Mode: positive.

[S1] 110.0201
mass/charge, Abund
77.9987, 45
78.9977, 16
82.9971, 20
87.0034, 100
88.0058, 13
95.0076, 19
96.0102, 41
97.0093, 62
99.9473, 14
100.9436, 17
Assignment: Probably not a sample metabolite as such: magnesium adduct ion, MgC2H7O2Na+. A better scan would help confirm this. Observed at 5.0 min.

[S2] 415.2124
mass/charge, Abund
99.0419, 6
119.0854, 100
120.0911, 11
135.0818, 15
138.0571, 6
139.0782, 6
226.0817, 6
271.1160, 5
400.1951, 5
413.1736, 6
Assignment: Likely formula C24H30O6 ([M+H]+, ion C24H31O6+). Observed at 4.2 min.
Fragment ions: 119.0854 C9H11+
Possible structures for C24H30O6 [M+H]+ (probability): Austinoneol, C=C1C2(C)CC3=C(C)C4(C=CC(=O)OC4(C)C)CCC3(C)C1(C(=O)OC)C(=O)C2O 14%; Dimethyldibenzylidene sorbitol, Cc1ccc(C2OC3COC(c4ccc(C)c(C)c4)OC3C(C(O)CO)O2)cc1C 3%; other 83%

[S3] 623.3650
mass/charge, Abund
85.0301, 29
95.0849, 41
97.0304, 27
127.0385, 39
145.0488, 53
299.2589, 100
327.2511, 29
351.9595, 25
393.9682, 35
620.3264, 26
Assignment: Tentative composition C30H55O13+. Observed at 4.4 min.

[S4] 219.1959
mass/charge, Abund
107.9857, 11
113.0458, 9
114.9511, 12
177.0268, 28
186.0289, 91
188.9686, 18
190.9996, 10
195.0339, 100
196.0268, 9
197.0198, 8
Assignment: Tentative composition C12H27O3+. This ion alone may not settle the call. Much of the strong signal is not assigned to this ion. Observed at 4.5 min.

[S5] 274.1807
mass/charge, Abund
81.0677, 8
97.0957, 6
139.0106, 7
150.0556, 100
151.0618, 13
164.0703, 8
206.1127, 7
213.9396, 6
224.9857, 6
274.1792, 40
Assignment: Likely formula C17H23NO2 ([M+H]+, ion C17H24NO2+). Observed at 4.4 min.
Fragment ions: 150.0556 C8H8NO2+ loss of C9H16; 164.0703 C9H10NO2+ loss of C8H14; 274.1792 C17H24NO2+ precursor
Possible structures for C17H23NO2 [M+H]+ (probability): 7-Hydroxylbenzastatin J, CC(C)=CCCC(C)=CCc1cc(C(=O)O)ccc1N 14%; other 86%

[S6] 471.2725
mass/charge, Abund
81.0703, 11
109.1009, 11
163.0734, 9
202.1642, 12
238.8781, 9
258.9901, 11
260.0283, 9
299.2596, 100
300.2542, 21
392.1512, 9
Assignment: Probably LPG 15:0, C21H43O9P, as [M+H]+. A better scan would help confirm this. Observed at 4.6 min.
Fragment ions: 81.0703 C6H9+; 109.1009 C8H13+; 299.2596 C18H35O3+ loss of C3H9O6P

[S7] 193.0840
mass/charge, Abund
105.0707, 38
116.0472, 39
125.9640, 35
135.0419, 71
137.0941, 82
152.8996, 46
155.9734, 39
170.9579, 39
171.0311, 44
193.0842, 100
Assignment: Tentative composition C9H14NaO3+. Much of the strong signal is not assigned to this ion. Observed at 4.8 min.

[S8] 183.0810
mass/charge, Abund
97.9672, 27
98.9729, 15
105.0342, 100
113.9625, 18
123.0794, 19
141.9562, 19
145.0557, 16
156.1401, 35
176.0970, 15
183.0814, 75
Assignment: Tentatively Benzophenone, O=C(c1ccccc1)c1ccccc1 (C13H10O, [M+H]+). Much of the strong signal is not assigned to this ion. Observed at 4.1 min.

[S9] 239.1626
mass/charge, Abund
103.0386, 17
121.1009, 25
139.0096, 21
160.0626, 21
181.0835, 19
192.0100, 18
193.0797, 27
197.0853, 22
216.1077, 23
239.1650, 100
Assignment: Small ions: 121.1009 C9H13+, 103.0386 C4H7O3+. Observed at 4.0 min.

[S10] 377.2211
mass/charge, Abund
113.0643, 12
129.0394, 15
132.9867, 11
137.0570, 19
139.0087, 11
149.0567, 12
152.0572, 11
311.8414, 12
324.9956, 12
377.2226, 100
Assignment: Tentative composition C22H30N2NaO2+. This ion alone may not settle the call. Observed at 4.0 min.

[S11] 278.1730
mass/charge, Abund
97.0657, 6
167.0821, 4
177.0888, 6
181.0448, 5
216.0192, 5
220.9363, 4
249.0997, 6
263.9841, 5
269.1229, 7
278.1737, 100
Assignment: Tentative composition C14H25NNaO3+. This ion alone may not settle the call. Observed at 4.0 min.

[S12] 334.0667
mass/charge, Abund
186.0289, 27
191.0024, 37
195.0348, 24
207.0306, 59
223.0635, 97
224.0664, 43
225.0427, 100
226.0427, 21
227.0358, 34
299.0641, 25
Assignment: Unassigned. Observed at 4.6 min.

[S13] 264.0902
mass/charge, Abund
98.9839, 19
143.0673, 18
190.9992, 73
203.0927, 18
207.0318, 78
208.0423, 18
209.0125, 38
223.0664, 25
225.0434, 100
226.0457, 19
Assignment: Likely siloxane background ion. A better scan would help confirm this. Observed at 4.8 min.

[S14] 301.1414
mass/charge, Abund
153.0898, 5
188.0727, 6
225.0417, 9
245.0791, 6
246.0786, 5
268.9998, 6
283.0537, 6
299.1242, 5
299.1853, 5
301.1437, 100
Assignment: Tentative composition C16H22NaO4+. Observed at 5.3 min.

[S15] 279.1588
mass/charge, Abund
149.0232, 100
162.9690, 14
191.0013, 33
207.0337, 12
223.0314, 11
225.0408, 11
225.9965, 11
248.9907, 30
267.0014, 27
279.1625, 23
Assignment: Tentative composition C16H23O4+. Much of the strong signal is not assigned to this ion. Observed at 5.4 min.

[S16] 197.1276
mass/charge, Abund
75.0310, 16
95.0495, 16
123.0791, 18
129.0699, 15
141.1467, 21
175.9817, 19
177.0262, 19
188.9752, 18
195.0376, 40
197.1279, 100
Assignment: Small ions: 95.0495 C6H7O+. Observed at 5.2 min.

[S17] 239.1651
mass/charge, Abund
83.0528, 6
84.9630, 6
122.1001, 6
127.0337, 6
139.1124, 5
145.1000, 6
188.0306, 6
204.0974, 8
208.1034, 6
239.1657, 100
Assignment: Tentative composition C14H23O3+. A better scan would help confirm this. Observed at 4.6 min.

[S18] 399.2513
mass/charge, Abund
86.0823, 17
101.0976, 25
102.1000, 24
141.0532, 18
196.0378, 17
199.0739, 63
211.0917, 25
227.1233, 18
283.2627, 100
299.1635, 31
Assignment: Tentative composition C18H40O7P+. Much of the strong signal is not assigned to this ion. Observed at 5.2 min.

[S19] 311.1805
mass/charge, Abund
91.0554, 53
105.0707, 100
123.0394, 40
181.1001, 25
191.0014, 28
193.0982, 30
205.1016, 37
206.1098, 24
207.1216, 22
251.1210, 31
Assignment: Small ions: 105.0707 C8H9+, 91.0554 C7H7+. Observed at 5.5 min.

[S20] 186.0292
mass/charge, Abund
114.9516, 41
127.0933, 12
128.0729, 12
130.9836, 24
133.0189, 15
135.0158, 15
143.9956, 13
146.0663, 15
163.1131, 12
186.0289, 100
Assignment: Unknown. Observed at 4.5 min.

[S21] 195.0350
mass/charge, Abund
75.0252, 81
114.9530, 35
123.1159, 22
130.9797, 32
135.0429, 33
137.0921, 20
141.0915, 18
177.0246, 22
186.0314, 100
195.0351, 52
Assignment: Precursor loses H2O to 177.0246. Observed at 4.6 min.

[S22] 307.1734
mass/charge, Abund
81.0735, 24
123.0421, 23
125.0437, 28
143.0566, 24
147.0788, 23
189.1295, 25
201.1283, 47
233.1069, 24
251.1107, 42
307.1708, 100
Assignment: Precursor loses C4H8 to 251.1107. Observed at 3.9 min.

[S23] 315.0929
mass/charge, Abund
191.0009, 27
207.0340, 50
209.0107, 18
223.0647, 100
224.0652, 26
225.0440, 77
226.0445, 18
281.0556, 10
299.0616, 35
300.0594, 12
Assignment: Likely siloxane background ion. Observed at 5.2 min.

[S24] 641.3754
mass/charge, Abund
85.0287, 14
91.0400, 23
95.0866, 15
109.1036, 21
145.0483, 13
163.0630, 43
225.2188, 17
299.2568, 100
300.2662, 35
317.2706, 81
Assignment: Tentative composition C30H57O14+. Observed at 4.5 min.
Fragment ions: 85.0287 C4H5O2+; 91.0400 C3H7O3+; 95.0866 C7H11+; 299.2568 C18H35O3+; 317.2706 C18H37O4+

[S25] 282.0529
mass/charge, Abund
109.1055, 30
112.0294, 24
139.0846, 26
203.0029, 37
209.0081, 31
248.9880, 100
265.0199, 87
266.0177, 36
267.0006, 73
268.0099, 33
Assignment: Unassigned. Observed at 4.6 min.

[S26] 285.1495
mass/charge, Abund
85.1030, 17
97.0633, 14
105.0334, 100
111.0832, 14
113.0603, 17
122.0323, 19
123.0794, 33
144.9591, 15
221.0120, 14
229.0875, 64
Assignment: Tentative composition C18H21O3+. Observed at 5.2 min.

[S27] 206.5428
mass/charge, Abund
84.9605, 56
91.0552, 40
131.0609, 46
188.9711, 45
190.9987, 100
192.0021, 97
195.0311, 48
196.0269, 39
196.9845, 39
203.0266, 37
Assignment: Unknown. Observed at 4.8 min.

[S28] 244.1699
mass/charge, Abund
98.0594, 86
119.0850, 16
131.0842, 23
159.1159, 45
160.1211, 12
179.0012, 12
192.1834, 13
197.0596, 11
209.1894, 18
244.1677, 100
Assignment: Small ions: 119.0850 C9H11+. Observed at 4.0 min.

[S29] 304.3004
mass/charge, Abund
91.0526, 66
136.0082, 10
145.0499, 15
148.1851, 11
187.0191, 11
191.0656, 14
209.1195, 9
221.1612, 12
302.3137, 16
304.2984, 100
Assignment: Tentative composition C21H38N+. Much of the strong signal is not assigned to this ion. Observed at 4.8 min.

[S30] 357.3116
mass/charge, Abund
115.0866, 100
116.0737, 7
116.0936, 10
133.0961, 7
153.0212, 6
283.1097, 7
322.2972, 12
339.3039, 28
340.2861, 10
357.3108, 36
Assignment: Likely 2,5-diaminopentanoic acid pentadecanoic acid, CCCCCCCCCCCCCCC(=O)NC(CCCN)C(=O)O or a close isomer (C20H40N2O3, [M+H]+). Class: Carboxylic acids and derivatives. Observed at 4.1 min.
Fragment ions: 115.0866 C5H11N2O+; 340.2861 C20H38NO3+ loss of NH3; 357.3108 C20H41N2O3+ precursor
Possible structures for C20H40N2O3 [M+H]+ (probability): 2,5-diaminopentanoic acid pentadecanoic acid, CCCCCCCCCCCCCCC(=O)NC(CCCN)C(=O)O 11%; other 89%

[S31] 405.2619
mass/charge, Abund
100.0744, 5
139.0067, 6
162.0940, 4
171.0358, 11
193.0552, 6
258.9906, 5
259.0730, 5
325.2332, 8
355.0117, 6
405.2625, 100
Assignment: Unassigned. Observed at 5.1 min.

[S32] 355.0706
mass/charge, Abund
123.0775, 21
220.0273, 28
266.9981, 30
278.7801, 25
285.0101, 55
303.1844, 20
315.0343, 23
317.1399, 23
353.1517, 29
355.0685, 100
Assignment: Likely siloxane background ion. A better scan would help confirm this. Observed at 4.3 min.

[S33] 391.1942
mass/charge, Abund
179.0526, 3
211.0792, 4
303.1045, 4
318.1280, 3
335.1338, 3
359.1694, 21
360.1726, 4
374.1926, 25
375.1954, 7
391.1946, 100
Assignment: Precursor loses CH4O to 359.1694. Observed at 4.0 min.

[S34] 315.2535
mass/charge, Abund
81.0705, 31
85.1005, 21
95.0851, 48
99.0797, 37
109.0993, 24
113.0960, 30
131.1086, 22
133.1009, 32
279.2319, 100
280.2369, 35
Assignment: Likely formula C18H34O4 ([M+H]+, ion C18H35O4+). Observed at 4.2 min.
Fragment ions: 81.0705 C6H9+; 85.1005 C6H13+; 95.0851 C7H11+; 99.0797 C6H11O+; 113.0960 C7H13O+; 133.1009 C10H13+ loss of C8H22O4; 279.2319 C18H31O2+ loss of 2 H2O

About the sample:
Species: Eggerthella lenta
Instrument: maXis
Preparation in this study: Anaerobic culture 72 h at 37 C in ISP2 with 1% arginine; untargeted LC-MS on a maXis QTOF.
Method: maXis
Setting: anaerobic, 37 C
Time: 72 h
Strain: 16A
Medium: ISP2 with 1% arginine
Dataset: UCSF E lenta cultures of 30 isolates
